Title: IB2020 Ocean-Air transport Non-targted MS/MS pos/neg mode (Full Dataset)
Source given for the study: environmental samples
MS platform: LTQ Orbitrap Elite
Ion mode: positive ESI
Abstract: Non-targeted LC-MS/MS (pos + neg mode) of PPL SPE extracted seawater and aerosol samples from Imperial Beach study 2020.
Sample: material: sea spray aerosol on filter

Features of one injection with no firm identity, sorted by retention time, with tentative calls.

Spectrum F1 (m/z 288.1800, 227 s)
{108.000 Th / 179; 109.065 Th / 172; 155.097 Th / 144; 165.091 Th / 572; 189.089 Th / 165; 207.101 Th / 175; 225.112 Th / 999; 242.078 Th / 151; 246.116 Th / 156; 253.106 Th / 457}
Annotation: Tentative composition C14H26NO5+.

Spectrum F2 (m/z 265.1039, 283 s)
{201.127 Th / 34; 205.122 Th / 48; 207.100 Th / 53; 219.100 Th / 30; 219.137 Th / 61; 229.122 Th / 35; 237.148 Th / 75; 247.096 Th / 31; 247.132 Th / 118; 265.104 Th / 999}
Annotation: The ion is C12H18NaO5+. Another ion of the same compound would help confirm this.

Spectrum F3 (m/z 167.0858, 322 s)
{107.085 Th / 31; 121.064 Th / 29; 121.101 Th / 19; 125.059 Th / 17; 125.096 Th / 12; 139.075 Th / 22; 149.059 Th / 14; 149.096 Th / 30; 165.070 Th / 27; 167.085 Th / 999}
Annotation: By mass alone: 165.070 C13H9+. Formula: undetermined. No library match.

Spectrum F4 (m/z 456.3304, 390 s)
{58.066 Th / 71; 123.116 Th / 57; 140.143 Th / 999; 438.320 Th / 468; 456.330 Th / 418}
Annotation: Neutral losses: H2O to 438.320. Tentative formulas, best first: C25H46NO6+ (score 0.91, explains 49%). The first would be C25H45NO6 as [M+H]+. Under C25H46NO6+: assigned ions: 438.320 C25H44NO5+, 140.143 C9H18N+, 123.116 C9H15+, 58.066 C3H8N+. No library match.

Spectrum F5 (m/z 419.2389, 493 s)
{221.115 Th / 20 C11H18NaO3+; 261.145 Th / 20 C14H22NaO3+; 315.192 Th / 37 C18H28NaO3+; 359.219 Th / 52 C20H32NaO4+ loss of C2H4O2; 373.235 Th / 29; 375.214 Th / 42 C20H32NaO5+ loss of C2H4O; 375.252 Th / 24; 401.226 Th / 34; 401.267 Th / 22; 419.239 Th / 999 C22H36NaO6+ precursor}
Annotation: Tentative composition C22H36NaO6+.

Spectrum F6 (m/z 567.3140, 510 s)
{125.096 Th / 607 C8H13O+; 153.090 Th / 663 C9H13O2+; 163.074 Th / 177; 171.101 Th / 305 C9H15O3+; 189.112 Th / 999 C9H17O4+; 227.127 Th / 331 C12H19O4+; 281.135 Th / 295; 309.165 Th / 654; 379.209 Th / 270 C21H31O6+; 535.286 Th / 643 C29H43O9+ loss of CH4O}
Annotation: Tentative composition C30H47O10+. Another ion of the same compound would help confirm this.
